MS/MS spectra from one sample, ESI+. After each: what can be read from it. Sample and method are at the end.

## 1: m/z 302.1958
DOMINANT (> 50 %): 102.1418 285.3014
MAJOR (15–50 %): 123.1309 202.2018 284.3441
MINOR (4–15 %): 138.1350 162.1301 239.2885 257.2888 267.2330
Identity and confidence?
The ion is C15H28NO5+. A better scan would help confirm this. Much of the strong signal is not assigned to this ion. Retention time: 2.8 min.

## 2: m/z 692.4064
DOMINANT (> 50 %): 133.0858 [C6H13O3+]
MAJOR (15–50 %): 99.0441 [C5H7O2+] 111.0440 [C6H7O2+] 125.0596 [C7H9O2+] 155.0701 [C8H11O3+]
MINOR (4–15 %): 129.0546 [C6H9O3+] 131.0701 [C6H11O3+] 137.0597 [C8H9O2+] 173.0804 [C8H13O4+] 177.1121 [C8H17O4+]
What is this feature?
Tentative composition C30H62NO16+. Retention time: 3.1 min.

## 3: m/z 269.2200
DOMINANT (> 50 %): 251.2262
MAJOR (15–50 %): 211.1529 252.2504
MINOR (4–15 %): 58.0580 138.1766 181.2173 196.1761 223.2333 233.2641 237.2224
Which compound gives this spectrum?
Tentative composition C15H29N2O2+. A better scan would help confirm this. Much of the strong signal is not assigned to this ion. Retention time: 3.9 min.

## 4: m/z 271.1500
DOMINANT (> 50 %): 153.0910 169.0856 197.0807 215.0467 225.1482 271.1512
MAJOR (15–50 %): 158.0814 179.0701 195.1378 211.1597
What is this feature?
Not annotated. Retention time: 2.9 min.

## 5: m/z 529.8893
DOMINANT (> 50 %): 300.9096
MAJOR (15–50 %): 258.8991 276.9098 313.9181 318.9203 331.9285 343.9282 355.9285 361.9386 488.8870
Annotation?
Likely inorganic or metal-containing ion. Retention time: 3.5 min.

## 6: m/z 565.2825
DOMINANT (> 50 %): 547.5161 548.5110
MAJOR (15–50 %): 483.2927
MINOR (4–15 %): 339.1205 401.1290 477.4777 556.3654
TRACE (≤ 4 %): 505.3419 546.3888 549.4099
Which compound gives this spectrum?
Tentative composition C24H46NaO13+. This ion alone may not settle the call. Retention time: 3.3 min.

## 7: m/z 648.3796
DOMINANT (> 50 %): 133.0859 [C6H13O3+]
MAJOR (15–50 %): 99.0442 [C5H7O2+] 111.0441 [C6H7O2+] 155.0702 [C8H11O3+] 177.1118 [C8H17O4+]
MINOR (4–15 %): 125.0597 [C7H9O2+] 129.0546 [C6H9O3+] 131.0702 [C6H11O3+] 173.0808 [C8H13O4+] 175.0959 [C8H15O4+]
What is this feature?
Likely formula C28H54O15 ([M+NH4]+, ion C28H58NO15+). Retention time: 3.1 min.

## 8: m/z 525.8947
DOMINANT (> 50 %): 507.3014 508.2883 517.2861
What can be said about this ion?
Likely inorganic or metal-containing ion. A better scan would help confirm this. Retention time: 3.4 min.

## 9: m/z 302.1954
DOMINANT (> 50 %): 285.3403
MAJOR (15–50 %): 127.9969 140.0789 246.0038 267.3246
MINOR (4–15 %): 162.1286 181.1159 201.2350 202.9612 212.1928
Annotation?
The ion is C15H28NO5+. A better scan would help confirm this. Retention time: 3.9 min.

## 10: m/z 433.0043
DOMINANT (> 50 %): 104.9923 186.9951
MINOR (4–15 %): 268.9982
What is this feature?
Reads as salt cluster ion (C10H15O10Na6+). Retention time: 3.3 min.

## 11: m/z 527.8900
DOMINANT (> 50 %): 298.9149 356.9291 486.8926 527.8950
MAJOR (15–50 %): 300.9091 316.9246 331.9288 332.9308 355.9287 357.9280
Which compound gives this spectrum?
Likely inorganic or metal-containing ion. Retention time: 3.6 min.

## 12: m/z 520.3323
DOMINANT (> 50 %): 133.0860 [C6H13O3+ (*CCOCCOCCO)]
MAJOR (15–50 %): 177.1120 [C8H17O4+ (*CCOCCOCCOCCO)]
MINOR (4–15 %): 131.0702 [C6H11O3+]
TRACE (≤ 4 %): 175.0964 221.1383 503.3058
Annotation?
[M+NH4]+ of C22H46O12, probably undecaethylene glycol, OCCOCCOCCOCCOCCOCCOCCOCCOCCOCCOCCO. Likely class: Organooxygen compounds. Retention time: 3.9 min.
Candidates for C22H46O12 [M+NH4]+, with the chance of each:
  undecaethylene glycol, OCCOCCOCCOCCOCCOCCOCCOCCOCCOCCOCCO: 0.87
  something else: 0.13

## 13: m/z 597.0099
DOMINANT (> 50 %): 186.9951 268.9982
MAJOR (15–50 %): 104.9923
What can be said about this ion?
Reads as salt cluster ion (C14H21O14Na8+). Retention time: 3.3 min.

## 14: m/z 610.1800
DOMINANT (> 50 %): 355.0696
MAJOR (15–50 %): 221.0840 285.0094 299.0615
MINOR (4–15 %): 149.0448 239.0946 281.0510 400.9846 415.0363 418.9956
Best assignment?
Likely siloxane background ion. Retention time: 3.6 min.

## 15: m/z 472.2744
DOMINANT (> 50 %): 133.0858 [C6H13O3+]
MAJOR (15–50 %): 99.0440 [C5H7O2+] 111.0441 [C6H7O2+] 155.0701 [C8H11O3+] 173.0808 [C8H13O4+] 177.1117 [C8H17O4+] 261.1332 455.2480 [C20H39O11+ loss of NH3]
MINOR (4–15 %): 131.0697 [C6H11O3+] 217.1067 [C10H17O5+]
Annotation?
Likely formula C20H38O11 ([M+NH4]+, ion C20H42NO11+). Retention time: 3.2 min.

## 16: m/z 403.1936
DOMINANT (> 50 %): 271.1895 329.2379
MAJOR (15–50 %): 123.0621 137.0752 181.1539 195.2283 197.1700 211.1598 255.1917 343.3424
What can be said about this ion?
Tentative composition C17H32NaO9+. A better scan would help confirm this. Much of the strong signal is not assigned to this ion. Retention time: 3.3 min.

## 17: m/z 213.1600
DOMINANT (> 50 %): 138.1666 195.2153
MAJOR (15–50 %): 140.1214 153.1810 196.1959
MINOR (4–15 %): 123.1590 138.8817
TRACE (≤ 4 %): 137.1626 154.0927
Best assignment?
Tentative composition C11H21N2O2+. A better scan would help confirm this. Much of the strong signal is not assigned to this ion. Retention time: 4.0 min.

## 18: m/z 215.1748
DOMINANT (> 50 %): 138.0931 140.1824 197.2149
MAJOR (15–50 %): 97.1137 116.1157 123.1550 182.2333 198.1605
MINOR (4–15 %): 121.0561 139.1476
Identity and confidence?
Tentative composition C11H23N2O2+. A better scan would help confirm this. Much of the strong signal is not assigned to this ion. Retention time: 3.8 min.

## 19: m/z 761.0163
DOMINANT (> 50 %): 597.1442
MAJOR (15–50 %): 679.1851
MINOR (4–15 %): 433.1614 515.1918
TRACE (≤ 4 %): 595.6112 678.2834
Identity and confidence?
Reads as salt cluster ion (C18H27O18Na10+). A better scan would help confirm this. Retention time: 3.4 min.

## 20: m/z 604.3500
DOMINANT (> 50 %): 133.0861 [C6H13O3+]
MAJOR (15–50 %): 95.0857 [C7H11+] 99.0443 [C5H7O2+] 111.0442 [C6H7O2+] 155.0704 [C8H11O3+] 177.1121 [C8H17O4+] 587.3279 [C26H51O14+ loss of NH3]
MINOR (4–15 %): 109.1012 [C8H13+] 173.0809 [C8H13O4+] 265.2526 [C18H33O+]
What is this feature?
Likely formula C26H50O14 ([M+NH4]+, ion C26H54NO14+). Retention time: 3.0 min.

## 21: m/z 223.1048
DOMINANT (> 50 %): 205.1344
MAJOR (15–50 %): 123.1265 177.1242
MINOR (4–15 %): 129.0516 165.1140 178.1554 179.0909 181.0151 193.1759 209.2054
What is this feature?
Tentative composition C9H16N2NaO3+. This ion alone may not settle the call. Much of the strong signal is not assigned to this ion. Retention time: 3.4 min.

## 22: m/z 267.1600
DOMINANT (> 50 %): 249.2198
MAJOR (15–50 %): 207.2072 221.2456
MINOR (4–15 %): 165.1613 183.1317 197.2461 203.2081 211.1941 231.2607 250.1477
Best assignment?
Tentative composition C15H23O4+. A better scan would help confirm this. Much of the strong signal is not assigned to this ion. Retention time: 2.8 min.

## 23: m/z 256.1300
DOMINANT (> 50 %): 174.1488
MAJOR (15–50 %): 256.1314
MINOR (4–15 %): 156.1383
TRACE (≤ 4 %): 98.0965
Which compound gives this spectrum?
Ranked ion formulas (unconfirmed): C11H23KNO3+ (score 0.08, explains 100%). Retention time: 2.9 min.

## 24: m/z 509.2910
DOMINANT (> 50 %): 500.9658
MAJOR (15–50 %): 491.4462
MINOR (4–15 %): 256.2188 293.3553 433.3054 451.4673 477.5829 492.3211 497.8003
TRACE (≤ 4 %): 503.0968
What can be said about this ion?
Tentative composition C22H46NaO11+. This ion alone may not settle the call. Retention time: 4.0 min.

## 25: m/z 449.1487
DOMINANT (> 50 %): 337.0238 [C11H15O8P2+ loss of C8H16] 393.0863 [C15H23O8P2+ loss of C4H8]
MAJOR (15–50 %): 260.9922 [C5H11O8P2+ loss of C14H20] 449.1487 [precursor]
TRACE (≤ 4 %): 147.1167 195.0987 292.2018
Identity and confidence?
Tentative composition C19H31O8P2+. A better scan would help confirm this. Retention time: 2.8 min.
Candidates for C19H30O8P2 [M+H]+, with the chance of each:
  CC(C)(C)c1ccc(OP2(=O)OCC3(COP(=O)(O)OC3)CO2)c(C(C)(C)C)c1: 0.32
  something else: 0.68

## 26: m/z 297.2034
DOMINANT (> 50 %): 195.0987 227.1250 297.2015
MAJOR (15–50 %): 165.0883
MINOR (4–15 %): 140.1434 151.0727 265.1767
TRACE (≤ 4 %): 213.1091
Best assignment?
Unassigned. Retention time: 3.9 min.

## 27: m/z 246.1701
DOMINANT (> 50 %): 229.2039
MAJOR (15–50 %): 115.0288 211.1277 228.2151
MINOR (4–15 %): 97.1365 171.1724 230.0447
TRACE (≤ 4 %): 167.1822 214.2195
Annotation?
Tentative composition C12H24NO4+. A better scan would help confirm this. Much of the strong signal is not assigned to this ion. Retention time: 2.9 min.

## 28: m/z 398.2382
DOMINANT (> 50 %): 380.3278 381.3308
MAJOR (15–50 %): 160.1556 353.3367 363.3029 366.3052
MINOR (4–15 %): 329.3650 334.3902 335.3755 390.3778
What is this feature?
Tentative composition C17H36NO9+. This ion alone may not settle the call. Much of the strong signal is not assigned to this ion. Retention time: 3.2 min.

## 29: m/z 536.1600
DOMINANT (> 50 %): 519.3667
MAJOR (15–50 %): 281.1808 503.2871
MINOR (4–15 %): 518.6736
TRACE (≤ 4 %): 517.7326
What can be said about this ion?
Likely siloxane background ion. A better scan would help confirm this. Retention time: 3.6 min.

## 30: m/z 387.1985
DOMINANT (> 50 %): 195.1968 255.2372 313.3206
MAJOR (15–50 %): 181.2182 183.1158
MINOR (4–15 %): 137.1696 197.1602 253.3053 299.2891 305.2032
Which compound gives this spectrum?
Tentative composition C17H32NaO8+. A better scan would help confirm this. Much of the strong signal is not assigned to this ion. Retention time: 3.4 min.

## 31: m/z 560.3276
DOMINANT (> 50 %): 133.0859 [C6H13O3+]
MAJOR (15–50 %): 99.0441 [C5H7O2+] 111.0441 [C6H7O2+] 155.0702 [C8H11O3+] 177.1119 [C8H17O4+]
MINOR (4–15 %): 125.0598 [C7H9O2+] 131.0702 [C6H11O3+] 173.0807 [C8H13O4+] 305.1591 [C14H25O7+] 543.3000 [C24H47O13+ loss of NH3]
Which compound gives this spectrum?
Likely formula C24H46O13 ([M+NH4]+, ion C24H50NO13+). Retention time: 3.2 min.

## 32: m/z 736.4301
DOMINANT (> 50 %): 133.0859 [C6H13O3+]
MAJOR (15–50 %): 99.0442 [C5H7O2+] 111.0440 [C6H7O2+] 155.0702 [C8H11O3+] 177.1120 [C8H17O4+]
MINOR (4–15 %): 125.0598 [C7H9O2+] 129.0547 [C6H9O3+] 131.0701 [C6H11O3+] 137.0598 [C8H9O2+] 173.0807 [C8H13O4+]
What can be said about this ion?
Tentative composition C32H66NO17+. Retention time: 3.8 min.

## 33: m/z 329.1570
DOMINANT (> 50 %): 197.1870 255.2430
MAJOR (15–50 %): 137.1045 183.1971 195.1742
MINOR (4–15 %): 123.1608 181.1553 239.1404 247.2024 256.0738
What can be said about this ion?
Tentative composition C14H26NaO7+. A better scan would help confirm this. Much of the strong signal is not assigned to this ion. Retention time: 3.3 min.

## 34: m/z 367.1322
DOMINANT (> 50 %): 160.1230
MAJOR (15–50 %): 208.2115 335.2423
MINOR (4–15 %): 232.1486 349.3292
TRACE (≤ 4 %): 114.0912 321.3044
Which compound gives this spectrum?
The ion is C17H23N2O5S+. A better scan would help confirm this. Much of the strong signal is not assigned to this ion. Retention time: 2.9 min.

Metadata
Organism or sample type: Homo sapiens
Instrument: LTQ Orbitrap Velos
Preparation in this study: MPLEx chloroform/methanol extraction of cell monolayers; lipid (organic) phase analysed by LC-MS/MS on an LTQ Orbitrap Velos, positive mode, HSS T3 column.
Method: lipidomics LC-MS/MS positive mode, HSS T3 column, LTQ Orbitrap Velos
Time: 24 h
Treatment: icMERS-CoV infection
Material: primary human airway epithelial cells
Title: Primary human airway epithelial cells lipidome response to an icMERS coronavirus MHAE003
